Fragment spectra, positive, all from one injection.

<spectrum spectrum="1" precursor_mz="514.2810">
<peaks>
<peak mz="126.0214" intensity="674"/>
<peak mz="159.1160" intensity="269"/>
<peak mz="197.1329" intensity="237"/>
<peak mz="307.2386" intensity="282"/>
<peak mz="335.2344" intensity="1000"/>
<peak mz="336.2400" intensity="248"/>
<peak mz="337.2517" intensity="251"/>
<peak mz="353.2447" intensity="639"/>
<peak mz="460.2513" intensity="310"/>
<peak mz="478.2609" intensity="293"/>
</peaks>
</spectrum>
Precursor loses 2 H2O to 478.2609, 3 H2O to 460.2513. Assigned ions: 460.2513 C26H38NO4S+, 353.2447 C24H33O2+, 335.2344 C24H31O+, 126.0214 C2H8NO3S+. [M+H]+ of C26H43NO7S; best candidate, uncertain: 7-oxo-taurodeoxycholate, CC(CCC(=O)NCCS(=O)(=O)O)C1CCC2C3C(=O)CC4CC(O)CCC4(C)C3CC(O)C12C. Class: Steroids and steroid derivatives. Estimated probability 0.64. Retention 4.2 min.
Structure candidates for C26H43NO7S [M+H]+, most likely first: 7-oxo-taurodeoxycholate, CC(CCC(=O)NCCS(=O)(=O)O)C1CCC2C3C(=O)CC4CC(O)CCC4(C)C3CC(O)C12C (0.64) | none of these (0.36)

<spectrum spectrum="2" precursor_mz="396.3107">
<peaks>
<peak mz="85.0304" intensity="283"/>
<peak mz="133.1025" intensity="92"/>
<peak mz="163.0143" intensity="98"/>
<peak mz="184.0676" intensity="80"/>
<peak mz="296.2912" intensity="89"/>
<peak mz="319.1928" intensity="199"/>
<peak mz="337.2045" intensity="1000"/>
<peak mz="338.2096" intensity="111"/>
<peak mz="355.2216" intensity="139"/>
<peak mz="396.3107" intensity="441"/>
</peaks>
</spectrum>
Ion formula probably C23H42NO4+. A better scan would help confirm this. Some main peaks are unassigned, so the spectrum may be mixed. Retention 6.0 min.

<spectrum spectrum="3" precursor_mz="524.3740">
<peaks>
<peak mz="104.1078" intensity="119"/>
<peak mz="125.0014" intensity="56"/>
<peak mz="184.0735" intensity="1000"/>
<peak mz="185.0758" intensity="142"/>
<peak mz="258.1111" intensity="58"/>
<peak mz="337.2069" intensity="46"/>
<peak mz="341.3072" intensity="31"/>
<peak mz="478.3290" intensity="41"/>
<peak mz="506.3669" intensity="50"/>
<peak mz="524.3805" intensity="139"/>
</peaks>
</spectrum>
Ion formula probably C26H55NO7P+. Class: Glycerophospholipids. A better scan would help confirm this. Estimated probability 0.89. Retention 7.6 min.

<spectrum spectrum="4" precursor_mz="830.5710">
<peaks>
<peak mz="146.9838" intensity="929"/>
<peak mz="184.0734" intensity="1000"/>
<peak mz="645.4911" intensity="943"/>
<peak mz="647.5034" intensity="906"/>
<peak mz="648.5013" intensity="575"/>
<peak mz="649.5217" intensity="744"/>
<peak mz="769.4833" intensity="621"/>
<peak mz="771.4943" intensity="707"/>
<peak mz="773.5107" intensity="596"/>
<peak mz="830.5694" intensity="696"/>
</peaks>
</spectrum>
Precursor loses C3H9N to 771.4943. Fragment formulas: 773.5107 C43H75NaO8P+, 771.4943 C43H73NaO8P+, 146.9838 C4H4O4P+. Ion formula probably C46H82NNaO8P+. Estimated probability 0.56. Retention 10.1 min.

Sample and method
Species: Mus musculus
Instrument: impact
Run details: material: caecum tissue; method: C18 RP-UHPLC, Bruker Maxis Impact, positive ESI; health: colorectal cancer; extract: methanol-water (1:1)
Data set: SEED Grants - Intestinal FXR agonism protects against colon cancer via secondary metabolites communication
